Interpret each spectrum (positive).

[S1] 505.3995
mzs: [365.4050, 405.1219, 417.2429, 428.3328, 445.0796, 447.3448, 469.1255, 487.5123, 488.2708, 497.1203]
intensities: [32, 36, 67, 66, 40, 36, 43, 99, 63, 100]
Best ion formula, uncertain: C30H53N2O4+. This scan alone may not settle the call. Some main peaks are unassigned, so the spectrum may be mixed. It comes off at 15.3 min.

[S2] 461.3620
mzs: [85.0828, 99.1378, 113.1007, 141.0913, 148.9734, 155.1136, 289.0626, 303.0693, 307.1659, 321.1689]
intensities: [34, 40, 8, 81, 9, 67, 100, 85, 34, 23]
Composition C29H49O4+; not identified further. This scan alone may not settle the call. Some main peaks are unassigned, so the spectrum may be mixed. It comes off at 16.5 min.

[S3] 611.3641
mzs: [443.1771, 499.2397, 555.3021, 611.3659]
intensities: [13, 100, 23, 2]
Best ion formula, uncertain: C40H52O3P+. Likely class: Benzene and substituted derivatives. (p = 0.66). It comes off at 16.4 min.
Chance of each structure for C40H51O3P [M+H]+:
  CC(C)(C)c1ccc(OP(Oc2ccc(-c3ccccc3)cc2)Oc2ccc(C(C)(C)C)cc2C(C)(C)C)c(C(C)(C)C)c1 (in silico): 10%
  other: 90%
Annotated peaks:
  611.3659 C40H52O3P+ precursor
  555.3021 C36H44O3P+
  499.2397 C32H36O3P+
  443.1771 C28H28O3P+

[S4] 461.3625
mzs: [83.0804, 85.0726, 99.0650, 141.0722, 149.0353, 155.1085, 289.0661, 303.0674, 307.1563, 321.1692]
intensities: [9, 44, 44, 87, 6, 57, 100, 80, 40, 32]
Composition C29H49O4+; not identified further. This scan alone may not settle the call. Some main peaks are unassigned, so the spectrum may be mixed. It comes off at 16.2 min.

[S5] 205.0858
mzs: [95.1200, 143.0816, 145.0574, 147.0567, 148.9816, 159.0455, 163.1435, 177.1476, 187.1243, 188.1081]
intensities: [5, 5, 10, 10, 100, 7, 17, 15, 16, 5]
Best ion formula, uncertain: C12H13O3+. This scan alone may not settle the call. Some main peaks are unassigned, so the spectrum may be mixed. It comes off at 15.3 min.

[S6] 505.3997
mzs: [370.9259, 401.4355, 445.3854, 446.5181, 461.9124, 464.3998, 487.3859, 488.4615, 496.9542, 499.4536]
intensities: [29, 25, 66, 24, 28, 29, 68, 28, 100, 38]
Best ion formula, uncertain: C30H53N2O4+. This scan alone may not settle the call. Some main peaks are unassigned, so the spectrum may be mixed. It comes off at 15.5 min.

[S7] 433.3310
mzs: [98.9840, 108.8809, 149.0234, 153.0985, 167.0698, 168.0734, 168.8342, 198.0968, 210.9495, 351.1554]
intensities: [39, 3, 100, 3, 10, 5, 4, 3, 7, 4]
Best ion formula, uncertain: C27H45O4+. This scan alone may not settle the call. (p = 0.76). It comes off at 15.7 min.
Annotated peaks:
  167.0698 C9H11O3+
  149.0234 C8H5O3+

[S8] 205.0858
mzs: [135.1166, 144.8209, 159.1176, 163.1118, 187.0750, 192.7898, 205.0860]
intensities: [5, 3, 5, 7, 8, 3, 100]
Best ion formula, uncertain: C12H13O3+. It comes off at 15.3 min.

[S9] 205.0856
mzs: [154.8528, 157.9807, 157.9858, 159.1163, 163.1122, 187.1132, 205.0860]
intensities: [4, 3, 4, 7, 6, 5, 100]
Composition C12H13O3+; not identified further. This scan alone may not settle the call. It comes off at 16.5 min.

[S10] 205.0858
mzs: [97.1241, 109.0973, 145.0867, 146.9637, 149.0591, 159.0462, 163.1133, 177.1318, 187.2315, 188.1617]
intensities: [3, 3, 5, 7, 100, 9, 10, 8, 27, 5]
Best ion formula, uncertain: C12H13O3+. (p = 0.73). It comes off at 15.5 min.
Annotated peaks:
  149.0591 C9H9O2+

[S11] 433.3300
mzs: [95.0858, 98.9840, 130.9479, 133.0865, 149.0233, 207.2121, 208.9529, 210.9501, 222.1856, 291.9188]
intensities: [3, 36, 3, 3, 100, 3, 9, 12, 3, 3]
Best ion formula, uncertain: C27H45O4+. (p = 0.58). It comes off at 16.1 min.
Chance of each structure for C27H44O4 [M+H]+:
  2-O-decyl 1-O-nonyl benzene-1,2-dicarboxylate, CCCCCCCCCCOC(=O)c1ccccc1C(=O)OCCCCCCCCC: 16%
  other: 84%
Annotated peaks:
  149.0233 C8H5O3+

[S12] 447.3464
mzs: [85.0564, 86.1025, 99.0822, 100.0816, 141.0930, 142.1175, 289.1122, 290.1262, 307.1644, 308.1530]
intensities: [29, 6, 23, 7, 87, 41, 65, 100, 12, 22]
Best ion formula, uncertain: C28H47O4+. Some main peaks are unassigned, so the spectrum may be mixed. It comes off at 15.7 min.

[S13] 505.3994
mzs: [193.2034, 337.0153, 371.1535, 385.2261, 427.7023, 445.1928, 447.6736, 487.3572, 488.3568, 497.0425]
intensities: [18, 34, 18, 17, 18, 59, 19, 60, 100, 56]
Best ion formula, uncertain: C30H53N2O4+. This scan alone may not settle the call. Some main peaks are unassigned, so the spectrum may be mixed. It comes off at 16.0 min.

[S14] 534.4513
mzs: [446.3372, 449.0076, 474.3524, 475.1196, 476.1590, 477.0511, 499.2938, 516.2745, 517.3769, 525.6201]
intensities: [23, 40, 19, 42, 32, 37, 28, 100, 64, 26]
Best ion formula, uncertain: C33H60NO4+. This scan alone may not settle the call. Some main peaks are unassigned, so the spectrum may be mixed. It comes off at 15.1 min.

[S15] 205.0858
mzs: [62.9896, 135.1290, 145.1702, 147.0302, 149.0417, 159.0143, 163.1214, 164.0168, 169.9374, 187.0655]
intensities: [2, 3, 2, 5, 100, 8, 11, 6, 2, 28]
Best ion formula, uncertain: C12H13O3+. Some main peaks are unassigned, so the spectrum may be mixed. It comes off at 15.7 min.

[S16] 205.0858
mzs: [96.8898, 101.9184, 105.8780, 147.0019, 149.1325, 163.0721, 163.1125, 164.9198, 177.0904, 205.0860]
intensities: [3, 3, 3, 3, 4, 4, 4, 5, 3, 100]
Best ion formula, uncertain: C12H13O3+. This scan alone may not settle the call. It comes off at 14.9 min.

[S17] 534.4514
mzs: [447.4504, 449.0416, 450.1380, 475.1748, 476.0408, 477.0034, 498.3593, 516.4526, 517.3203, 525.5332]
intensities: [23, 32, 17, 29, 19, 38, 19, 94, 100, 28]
Best ion formula, uncertain: C33H60NO4+. This scan alone may not settle the call. Some main peaks are unassigned, so the spectrum may be mixed. It comes off at 15.5 min.

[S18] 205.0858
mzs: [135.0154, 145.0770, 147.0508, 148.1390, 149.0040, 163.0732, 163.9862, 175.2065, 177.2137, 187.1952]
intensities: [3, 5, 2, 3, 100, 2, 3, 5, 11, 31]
Best ion formula, uncertain: C12H13O3+. This scan alone may not settle the call. Some main peaks are unassigned, so the spectrum may be mixed. It comes off at 14.9 min.

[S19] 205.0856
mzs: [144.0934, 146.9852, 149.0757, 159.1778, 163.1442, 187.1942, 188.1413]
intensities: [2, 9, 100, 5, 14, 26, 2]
Composition C12H13O3+; not identified further. This scan alone may not settle the call. Some main peaks are unassigned, so the spectrum may be mixed. It comes off at 15.9 min.

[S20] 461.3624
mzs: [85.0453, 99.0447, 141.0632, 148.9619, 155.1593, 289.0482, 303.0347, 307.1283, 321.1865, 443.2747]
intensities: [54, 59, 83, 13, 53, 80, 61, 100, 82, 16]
Composition C29H49O4+; not identified further. This scan alone may not settle the call. Some main peaks are unassigned, so the spectrum may be mixed. It comes off at 15.6 min.

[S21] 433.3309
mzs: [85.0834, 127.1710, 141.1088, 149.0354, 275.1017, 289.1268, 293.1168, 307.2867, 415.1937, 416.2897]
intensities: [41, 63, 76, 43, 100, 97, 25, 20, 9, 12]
Best ion formula, uncertain: C27H45O4+. This scan alone may not settle the call. Some main peaks are unassigned, so the spectrum may be mixed. It comes off at 15.3 min.

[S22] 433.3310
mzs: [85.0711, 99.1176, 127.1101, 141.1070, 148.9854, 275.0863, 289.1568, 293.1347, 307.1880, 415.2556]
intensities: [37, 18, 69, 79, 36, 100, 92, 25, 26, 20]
Best ion formula, uncertain: C27H45O4+. Some main peaks are unassigned, so the spectrum may be mixed. It comes off at 15.5 min.

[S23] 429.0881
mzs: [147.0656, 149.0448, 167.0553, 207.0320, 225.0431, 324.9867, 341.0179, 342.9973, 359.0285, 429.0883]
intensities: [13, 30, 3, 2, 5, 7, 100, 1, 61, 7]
Likely siloxane background ion. (p = 0.95). It comes off at 16.4 min.

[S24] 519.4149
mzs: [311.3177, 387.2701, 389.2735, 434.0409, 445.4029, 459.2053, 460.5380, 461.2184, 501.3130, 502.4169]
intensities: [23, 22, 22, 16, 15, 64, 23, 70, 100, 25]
Best ion formula, uncertain: C31H55N2O4+. This scan alone may not settle the call. Some main peaks are unassigned, so the spectrum may be mixed. It comes off at 16.1 min.

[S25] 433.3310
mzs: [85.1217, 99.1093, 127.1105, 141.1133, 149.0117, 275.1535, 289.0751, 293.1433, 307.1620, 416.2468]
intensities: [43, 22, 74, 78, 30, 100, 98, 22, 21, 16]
Best ion formula, uncertain: C27H45O4+. This scan alone may not settle the call. Some main peaks are unassigned, so the spectrum may be mixed. It comes off at 15.7 min.

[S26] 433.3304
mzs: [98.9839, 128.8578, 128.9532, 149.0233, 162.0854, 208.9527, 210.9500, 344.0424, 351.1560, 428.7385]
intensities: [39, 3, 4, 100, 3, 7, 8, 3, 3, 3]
Best ion formula, uncertain: C27H45O4+. (p = 0.58). It comes off at 15.9 min.
Chance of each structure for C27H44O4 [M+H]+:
  2-O-decyl 1-O-nonyl benzene-1,2-dicarboxylate, CCCCCCCCCCOC(=O)c1ccccc1C(=O)OCCCCCCCCC: 16%
  other: 84%
Annotated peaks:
  149.0233 C8H5O3+

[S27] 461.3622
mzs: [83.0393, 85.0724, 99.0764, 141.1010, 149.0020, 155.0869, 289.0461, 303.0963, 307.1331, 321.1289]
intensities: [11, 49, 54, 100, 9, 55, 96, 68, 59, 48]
Composition C29H49O4+; not identified further. This scan alone may not settle the call. Some main peaks are unassigned, so the spectrum may be mixed. It comes off at 16.0 min.

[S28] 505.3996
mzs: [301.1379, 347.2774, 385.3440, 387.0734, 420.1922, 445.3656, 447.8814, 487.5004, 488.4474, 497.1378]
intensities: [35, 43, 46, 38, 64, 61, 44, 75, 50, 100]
Best ion formula, uncertain: C30H53N2O4+. This scan alone may not settle the call. Some main peaks are unassigned, so the spectrum may be mixed. It comes off at 15.7 min.

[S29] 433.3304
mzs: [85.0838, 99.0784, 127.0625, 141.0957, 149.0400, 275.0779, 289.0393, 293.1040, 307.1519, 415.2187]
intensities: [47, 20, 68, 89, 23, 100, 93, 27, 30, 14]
Best ion formula, uncertain: C27H45O4+. This scan alone may not settle the call. Some main peaks are unassigned, so the spectrum may be mixed. It comes off at 15.9 min.

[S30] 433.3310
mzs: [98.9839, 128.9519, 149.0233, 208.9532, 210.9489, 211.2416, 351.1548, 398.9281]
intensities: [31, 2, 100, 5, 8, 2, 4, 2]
Best ion formula, uncertain: C27H45O4+. (p = 0.58). It comes off at 15.5 min.
Chance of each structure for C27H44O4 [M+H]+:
  2-O-decyl 1-O-nonyl benzene-1,2-dicarboxylate, CCCCCCCCCCOC(=O)c1ccccc1C(=O)OCCCCCCCCC: 16%
  other: 84%
Annotated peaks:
  149.0233 C8H5O3+

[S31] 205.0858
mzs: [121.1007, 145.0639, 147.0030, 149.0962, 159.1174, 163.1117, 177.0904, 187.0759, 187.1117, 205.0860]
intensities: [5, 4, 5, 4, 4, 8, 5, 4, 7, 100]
Best ion formula, uncertain: C12H13O3+. This scan alone may not settle the call. It comes off at 15.5 min.

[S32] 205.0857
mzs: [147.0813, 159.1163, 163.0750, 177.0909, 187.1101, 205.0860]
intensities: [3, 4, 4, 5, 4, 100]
C12H13O3+; most likely C12H12O3 as [M+H]+. No structure assigned. (p = 0.79). It comes off at 15.1 min.
Chance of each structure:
  7,8-dihydroxy-3,5,7-trimethyl-8H-isochromen-6-one, CC1=CC2=C(C)C(=O)C(C)(O)C(O)C2=CO1 as [M+H-H2O]+: 10%
  2-prop-2-enyl-4-oxatricyclo[5.2.1.02,6]dec-8-ene-3,5-dione, C=CCC12C(=O)OC(=O)C1C1C=CC2C1 as [M+H]+: 5%
  4-methoxy-6,7-dimethyl-3H-indene-1,2-dione, COc1cc(C)c(C)c2c1CC(=O)C2=O as [M+H]+: 4%
  other: 81%
Annotated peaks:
  205.0860 C12H13O3+ precursor
  177.0909 C11H13O2+
  163.0750 C10H11O2+
  147.0813 C10H11O+

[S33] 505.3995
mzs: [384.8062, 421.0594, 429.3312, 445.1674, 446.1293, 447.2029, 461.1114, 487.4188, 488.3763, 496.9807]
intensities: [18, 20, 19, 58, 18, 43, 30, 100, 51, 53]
Best ion formula, uncertain: C30H53N2O4+. This scan alone may not settle the call. Some main peaks are unassigned, so the spectrum may be mixed. It comes off at 16.2 min.

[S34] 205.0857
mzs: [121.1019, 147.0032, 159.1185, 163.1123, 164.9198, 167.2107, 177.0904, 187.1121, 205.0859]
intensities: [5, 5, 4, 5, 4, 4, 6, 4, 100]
Best ion formula, uncertain: C12H13O3+. This scan alone may not settle the call. It comes off at 16.1 min.

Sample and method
Sample origin: Homo sapiens
Mass spectrometer: LTQ Velos ETD
Study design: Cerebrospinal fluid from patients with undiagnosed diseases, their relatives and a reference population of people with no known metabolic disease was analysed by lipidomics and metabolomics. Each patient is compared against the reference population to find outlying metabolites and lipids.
Method: LC-MS/MS lipidomics, positive mode
Clinical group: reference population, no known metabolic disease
Material: cerebrospinal fluid
Project: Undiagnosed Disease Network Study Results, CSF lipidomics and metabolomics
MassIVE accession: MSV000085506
